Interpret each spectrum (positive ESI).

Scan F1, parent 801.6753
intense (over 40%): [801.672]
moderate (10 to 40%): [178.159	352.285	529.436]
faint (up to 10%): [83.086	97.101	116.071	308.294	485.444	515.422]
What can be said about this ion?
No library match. No formula scored well. By mass alone: 116.071 C5H10NO2+, 83.086 C6H11+. RT = 5.8 min

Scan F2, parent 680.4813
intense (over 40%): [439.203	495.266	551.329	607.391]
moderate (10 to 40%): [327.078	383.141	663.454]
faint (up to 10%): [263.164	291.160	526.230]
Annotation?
[M+NH4]+ of C42H63O4P, probably Tris(2,4-di-tert-butylphenyl)phosphate, CC(C)(C)c1ccc(OP(=O)(Oc2ccc(C(C)(C)C)cc2C(C)(C)C)Oc2ccc(C(C)(C)C)cc2C(C)(C)C)c(C(C)(C)C)c1. Likely class: Organic phosphoric acids and derivatives. RT = 6.1 min.
Peak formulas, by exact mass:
- 663.454: C42H64O4P+
- 607.391: C38H56O4P+
- 551.329: C34H48O4P+
- 495.266: C30H40O4P+
- 439.203: C26H32O4P+
- 383.141: C22H24O4P+
- 327.078: C18H16O4P+
Possible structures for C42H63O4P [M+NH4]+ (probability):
- Tris(2,4-di-tert-butylphenyl)phosphate, CC(C)(C)c1ccc(OP(=O)(Oc2ccc(C(C)(C)C)cc2C(C)(C)C)Oc2ccc(C(C)(C)C)cc2C(C)(C)C)c(C(C)(C)C)c1, p=0.84
- other, p=0.16

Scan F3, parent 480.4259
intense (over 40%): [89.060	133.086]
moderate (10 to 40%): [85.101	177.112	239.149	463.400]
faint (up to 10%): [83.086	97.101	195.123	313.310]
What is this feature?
[M+NH4]+ of C26H54O6; a weak lead is 2-[2-[2-[2-(2-hexadecoxyethoxy)ethoxy]ethoxy]ethoxy]ethanol, CCCCCCCCCCCCCCCCOCCOCCOCCOCCOCCO or something close to it. RT = 6.0 min.
Peak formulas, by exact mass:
- 463.400: C26H55O6+
- 239.149: C10H23O6+
- 97.101: C7H13+
- 85.101: C6H13+
- 83.086: C6H11+
Possible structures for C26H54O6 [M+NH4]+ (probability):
- 2-[2-[2-[2-(2-hexadecoxyethoxy)ethoxy]ethoxy]ethoxy]ethanol, CCCCCCCCCCCCCCCCOCCOCCOCCOCCOCCO, p=0.56
- other, p=0.44

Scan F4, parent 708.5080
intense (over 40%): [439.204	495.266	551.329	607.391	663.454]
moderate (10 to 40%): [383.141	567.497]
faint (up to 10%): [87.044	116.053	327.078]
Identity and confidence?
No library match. Tentative formulas, best first: C37H76NO7P2+, score 0.37. RT = 6.1 min

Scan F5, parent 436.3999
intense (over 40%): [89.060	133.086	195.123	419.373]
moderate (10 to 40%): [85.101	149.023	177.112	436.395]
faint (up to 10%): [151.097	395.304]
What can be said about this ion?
Likely 2-[2-[2-(2-hexadecoxyethoxy)ethoxy]ethoxy]ethanol, CCCCCCCCCCCCCCCCOCCOCCOCCOCCO or a close isomer (C24H50O5, [M+NH4]+). RT = 6.0 min.
Peak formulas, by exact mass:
- 419.373: C24H51O5+
- 195.123: C8H19O5+
- 151.097: C6H15O4+
- 85.101: C6H13+
Possible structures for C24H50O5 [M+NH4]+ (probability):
- 2-[2-[2-(2-hexadecoxyethoxy)ethoxy]ethoxy]ethanol, CCCCCCCCCCCCCCCCOCCOCCOCCOCCO, p=0.72
- other, p=0.28

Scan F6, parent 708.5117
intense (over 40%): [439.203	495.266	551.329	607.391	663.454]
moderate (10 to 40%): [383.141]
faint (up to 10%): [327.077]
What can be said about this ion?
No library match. Tentative formulas, best first: C44H71NO4P+, score 0.12. Neutral losses: C2H7N to 663.454. RT = 5.8 min

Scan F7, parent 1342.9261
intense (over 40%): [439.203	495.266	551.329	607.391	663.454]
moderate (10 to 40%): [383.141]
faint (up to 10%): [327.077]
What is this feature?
The ion is C84H130NO8P2+. This ion alone may not settle the call. Some main peaks are unassigned, so the spectrum may be mixed. RT = 5.8 min

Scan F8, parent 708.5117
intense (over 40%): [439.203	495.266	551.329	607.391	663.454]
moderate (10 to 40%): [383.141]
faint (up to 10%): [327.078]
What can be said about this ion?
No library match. Tentative formulas, best first: C44H71NO4P+, score 0.12. Neutral losses: C2H7N to 663.454. RT = 5.9 min

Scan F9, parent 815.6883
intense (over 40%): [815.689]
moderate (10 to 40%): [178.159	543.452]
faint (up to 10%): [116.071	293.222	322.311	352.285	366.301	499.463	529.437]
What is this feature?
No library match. No formula scored well. By mass alone: 116.071 C5H10NO2+. RT = 6.0 min

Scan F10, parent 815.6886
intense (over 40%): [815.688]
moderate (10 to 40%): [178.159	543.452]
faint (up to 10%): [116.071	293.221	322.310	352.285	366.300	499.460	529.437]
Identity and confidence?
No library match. No formula scored well. By mass alone: 116.071 C5H10NO2+. RT = 6.1 min

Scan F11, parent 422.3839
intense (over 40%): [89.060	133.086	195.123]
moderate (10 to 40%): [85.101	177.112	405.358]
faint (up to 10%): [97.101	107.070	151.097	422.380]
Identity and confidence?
[M+NH4]+ of C23H48O5; a weak lead is 2-[2-[2-(2-pentadecoxyethoxy)ethoxy]ethoxy]ethanol, CCCCCCCCCCCCCCCOCCOCCOCCOCCO or something close to it. Likely class: Organooxygen compounds. RT = 5.9 min.
Peak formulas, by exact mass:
- 422.380: C23H52NO5+ (precursor)
- 405.358: C23H49O5+
- 195.123: C8H19O5+
- 151.097: C6H15O4+
- 107.070: C4H11O3+
- 85.101: C6H13+
Possible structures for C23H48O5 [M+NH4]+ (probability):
- 2-[2-[2-(2-pentadecoxyethoxy)ethoxy]ethoxy]ethanol, CCCCCCCCCCCCCCCOCCOCCOCCOCCO, p=0.52
- other, p=0.48

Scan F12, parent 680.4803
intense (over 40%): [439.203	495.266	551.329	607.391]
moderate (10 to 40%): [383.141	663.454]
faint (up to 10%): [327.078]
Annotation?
[M+NH4]+ of C42H63O4P, probably Tris(2,4-di-tert-butylphenyl)phosphate, CC(C)(C)c1ccc(OP(=O)(Oc2ccc(C(C)(C)C)cc2C(C)(C)C)Oc2ccc(C(C)(C)C)cc2C(C)(C)C)c(C(C)(C)C)c1. Likely class: Organic phosphoric acids and derivatives. RT = 5.7 min.
Peak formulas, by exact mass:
- 663.454: C42H64O4P+
- 607.391: C38H56O4P+
- 551.329: C34H48O4P+
- 495.266: C30H40O4P+
- 439.203: C26H32O4P+
- 383.141: C22H24O4P+
- 327.078: C18H16O4P+
Possible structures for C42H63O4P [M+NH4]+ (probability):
- Tris(2,4-di-tert-butylphenyl)phosphate, CC(C)(C)c1ccc(OP(=O)(Oc2ccc(C(C)(C)C)cc2C(C)(C)C)Oc2ccc(C(C)(C)C)cc2C(C)(C)C)c(C(C)(C)C)c1, p=0.84
- other, p=0.16

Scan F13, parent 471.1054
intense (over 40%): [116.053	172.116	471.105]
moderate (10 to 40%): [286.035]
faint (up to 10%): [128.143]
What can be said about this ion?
Probably not a sample metabolite as such: aluminium adduct ion, AlC17H25O12Na+. RT = 6.1 min

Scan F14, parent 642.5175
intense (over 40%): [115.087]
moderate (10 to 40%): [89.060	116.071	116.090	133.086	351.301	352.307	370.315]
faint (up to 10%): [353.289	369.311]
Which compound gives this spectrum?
The ion is C33H72NO10+. A better scan would help confirm this. Some main peaks are unassigned, so the spectrum may be mixed. RT = 5.8 min

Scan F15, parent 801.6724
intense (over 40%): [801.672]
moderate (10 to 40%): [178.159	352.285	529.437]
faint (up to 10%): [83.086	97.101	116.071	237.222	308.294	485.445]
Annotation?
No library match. No formula scored well. By mass alone: 116.071 C5H10NO2+, 97.101 C7H13+, 83.086 C6H11+. RT = 5.8 min

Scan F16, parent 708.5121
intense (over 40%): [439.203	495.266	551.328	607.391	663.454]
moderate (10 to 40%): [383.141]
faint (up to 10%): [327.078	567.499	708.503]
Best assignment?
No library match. Tentative formulas, best first: C44H71NO4P+, score 0.11. Neutral losses: C2H7N to 663.454. RT = 6.0 min

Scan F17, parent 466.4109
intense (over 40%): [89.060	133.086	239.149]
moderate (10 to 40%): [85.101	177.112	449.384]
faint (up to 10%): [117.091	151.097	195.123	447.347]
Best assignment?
[M+NH4]+ of C25H52O6; a weak lead is CCCCCCCCCCCCCCCOCCOCCOCCOCCOCCO or something close to it. Likely class: Organooxygen compounds. RT = 5.8 min.
Peak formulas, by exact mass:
- 449.384: C25H53O6+
- 239.149: C10H23O6+
- 195.123: C8H19O5+
- 151.097: C6H15O4+
- 117.091: C6H13O2+
- 85.101: C6H13+
Possible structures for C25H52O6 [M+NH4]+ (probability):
- CCCCCCCCCCCCCCCOCCOCCOCCOCCOCCO, p=0.53
- other, p=0.47

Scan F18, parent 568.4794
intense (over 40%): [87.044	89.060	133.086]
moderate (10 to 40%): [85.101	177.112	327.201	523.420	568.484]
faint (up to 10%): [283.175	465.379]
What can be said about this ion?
[M+NH4]+ of C30H62O8; a weak lead is CCCCCCCCCCCCCCCCOCCOCCOCCOCCOCCOCCOCCO or something close to it. RT = 5.7 min.
Peak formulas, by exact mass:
- 568.484: C30H66NO8+ (precursor)
- 523.420: C28H59O8+
- 465.379: C25H53O7+
- 327.201: C14H31O8+
- 283.175: C12H27O7+
- 87.044: C4H7O2+
- 85.101: C6H13+
Possible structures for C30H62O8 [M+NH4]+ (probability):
- CCCCCCCCCCCCCCCCOCCOCCOCCOCCOCCOCCOCCO, p=0.66
- other, p=0.34

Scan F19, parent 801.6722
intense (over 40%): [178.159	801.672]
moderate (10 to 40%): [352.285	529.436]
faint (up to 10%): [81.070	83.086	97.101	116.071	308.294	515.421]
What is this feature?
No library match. No formula scored well. By mass alone: 116.071 C5H10NO2+, 97.101 C7H13+, 83.086 C6H11+. RT = 5.8 min

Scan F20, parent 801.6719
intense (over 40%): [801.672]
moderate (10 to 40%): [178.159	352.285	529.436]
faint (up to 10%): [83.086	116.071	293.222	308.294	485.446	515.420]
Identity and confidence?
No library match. No formula scored well. By mass alone: 116.071 C5H10NO2+, 83.086 C6H11+. RT = 6.0 min

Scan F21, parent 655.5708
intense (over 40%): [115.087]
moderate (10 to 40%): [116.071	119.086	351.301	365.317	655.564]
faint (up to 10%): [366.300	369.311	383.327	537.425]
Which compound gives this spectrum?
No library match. No formula scored well. By mass alone: 119.086 C9H11+, 116.071 C5H10NO2+, 115.087 C5H11N2O+. RT = 6.1 min

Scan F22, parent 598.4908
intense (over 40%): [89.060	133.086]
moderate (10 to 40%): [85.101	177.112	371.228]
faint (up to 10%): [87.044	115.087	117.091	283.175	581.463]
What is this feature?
[M+NH4]+ of C31H64O9; a weak lead is CCCCCCCCCCCCCCCOCCOCCOCCOCCOCCOCCOCCOCCO or something close to it. Likely class: Organooxygen compounds. RT = 5.8 min.
Peak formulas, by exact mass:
- 581.463: C31H65O9+
- 371.228: C16H35O9+
- 87.044: C4H7O2+
- 85.101: C6H13+
Possible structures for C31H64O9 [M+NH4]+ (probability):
- CCCCCCCCCCCCCCCOCCOCCOCCOCCOCCOCCOCCOCCO, p=0.68
- other, p=0.32

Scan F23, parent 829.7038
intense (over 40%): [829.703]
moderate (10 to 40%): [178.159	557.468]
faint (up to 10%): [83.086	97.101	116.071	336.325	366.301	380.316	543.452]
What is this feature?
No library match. No formula scored well. By mass alone: 116.071 C5H10NO2+, 97.101 C7H13+, 83.086 C6H11+. RT = 6.0 min

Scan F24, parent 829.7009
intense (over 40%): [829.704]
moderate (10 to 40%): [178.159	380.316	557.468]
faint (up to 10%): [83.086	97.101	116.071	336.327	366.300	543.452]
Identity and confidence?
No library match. No formula scored well. By mass alone: 116.071 C5H10NO2+, 97.101 C7H13+, 83.086 C6H11+. RT = 6.1 min

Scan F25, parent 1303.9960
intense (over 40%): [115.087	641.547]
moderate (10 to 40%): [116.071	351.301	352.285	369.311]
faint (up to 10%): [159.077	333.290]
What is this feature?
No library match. No formula scored well. By mass alone: 116.071 C5H10NO2+, 115.087 C5H11N2O+. RT = 5.9 min

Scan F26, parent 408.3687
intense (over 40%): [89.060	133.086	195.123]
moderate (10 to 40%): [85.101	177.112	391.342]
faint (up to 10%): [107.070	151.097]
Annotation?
[M+NH4]+ of C22H46O5; a weak lead is 2-[2-[2-(2-tetradecoxyethoxy)ethoxy]ethoxy]ethanol, CCCCCCCCCCCCCCOCCOCCOCCOCCO or something close to it. Likely class: Organooxygen compounds. RT = 5.7 min.
Peak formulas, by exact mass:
- 391.342: C22H47O5+
- 195.123: C8H19O5+
- 151.097: C6H15O4+
- 107.070: C4H11O3+
- 85.101: C6H13+
Possible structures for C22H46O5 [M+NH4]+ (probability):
- 2-[2-[2-(2-tetradecoxyethoxy)ethoxy]ethoxy]ethanol, CCCCCCCCCCCCCCOCCOCCOCCOCCO, p=0.69
- other, p=0.31

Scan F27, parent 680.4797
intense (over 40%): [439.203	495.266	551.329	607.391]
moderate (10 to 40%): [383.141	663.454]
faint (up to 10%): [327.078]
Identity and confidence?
[M+NH4]+ of C42H63O4P, probably Tris(2,4-di-tert-butylphenyl)phosphate, CC(C)(C)c1ccc(OP(=O)(Oc2ccc(C(C)(C)C)cc2C(C)(C)C)Oc2ccc(C(C)(C)C)cc2C(C)(C)C)c(C(C)(C)C)c1. Likely class: Organic phosphoric acids and derivatives. RT = 5.8 min.
Peak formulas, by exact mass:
- 663.454: C42H64O4P+
- 607.391: C38H56O4P+
- 551.329: C34H48O4P+
- 495.266: C30H40O4P+
- 439.203: C26H32O4P+
- 383.141: C22H24O4P+
- 327.078: C18H16O4P+
Possible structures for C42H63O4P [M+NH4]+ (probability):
- Tris(2,4-di-tert-butylphenyl)phosphate, CC(C)(C)c1ccc(OP(=O)(Oc2ccc(C(C)(C)C)cc2C(C)(C)C)Oc2ccc(C(C)(C)C)cc2C(C)(C)C)c(C(C)(C)C)c1, p=0.84
- other, p=0.16

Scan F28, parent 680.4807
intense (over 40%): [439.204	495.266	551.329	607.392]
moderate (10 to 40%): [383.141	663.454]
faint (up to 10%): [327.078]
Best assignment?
[M+NH4]+ of C42H63O4P, probably Tris(2,4-di-tert-butylphenyl)phosphate, CC(C)(C)c1ccc(OP(=O)(Oc2ccc(C(C)(C)C)cc2C(C)(C)C)Oc2ccc(C(C)(C)C)cc2C(C)(C)C)c(C(C)(C)C)c1. Likely class: Organic phosphoric acids and derivatives. RT = 5.9 min.
Peak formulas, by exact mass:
- 663.454: C42H64O4P+
- 607.392: C38H56O4P+
- 551.329: C34H48O4P+
- 495.266: C30H40O4P+
- 439.204: C26H32O4P+
- 383.141: C22H24O4P+
- 327.078: C18H16O4P+
Possible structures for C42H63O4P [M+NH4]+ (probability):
- Tris(2,4-di-tert-butylphenyl)phosphate, CC(C)(C)c1ccc(OP(=O)(Oc2ccc(C(C)(C)C)cc2C(C)(C)C)Oc2ccc(C(C)(C)C)cc2C(C)(C)C)c(C(C)(C)C)c1, p=0.84
- other, p=0.16

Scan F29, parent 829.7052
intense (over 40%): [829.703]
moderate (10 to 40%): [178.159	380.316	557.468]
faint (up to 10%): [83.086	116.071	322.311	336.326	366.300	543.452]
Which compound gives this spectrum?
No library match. No formula scored well. By mass alone: 116.071 C5H10NO2+, 83.086 C6H11+. RT = 5.9 min

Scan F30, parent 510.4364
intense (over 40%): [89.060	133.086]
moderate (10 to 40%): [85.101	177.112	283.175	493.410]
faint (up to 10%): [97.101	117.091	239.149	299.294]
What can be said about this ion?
[M+NH4]+ of C27H56O7; a weak lead is CCCCCCCCCCCCCCCOCCOCCOCCOCCOCCOCCO or something close to it. Likely class: Organooxygen compounds. RT = 5.8 min.
Peak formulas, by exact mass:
- 493.410: C27H57O7+
- 283.175: C12H27O7+
- 97.101: C7H13+
- 85.101: C6H13+
Possible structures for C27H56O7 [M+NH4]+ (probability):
- CCCCCCCCCCCCCCCOCCOCCOCCOCCOCCOCCO, p=0.51
- other, p=0.49

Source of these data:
Sample origin: Amycolatopsis
Mass spectrometer: Q-Exactive
Study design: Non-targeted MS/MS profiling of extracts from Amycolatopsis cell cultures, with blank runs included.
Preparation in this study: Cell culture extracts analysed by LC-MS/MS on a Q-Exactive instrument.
Method: Q-Exactive LC-MS/MS
Material: cell culture extract
Study: Amycolatopsis Extracts
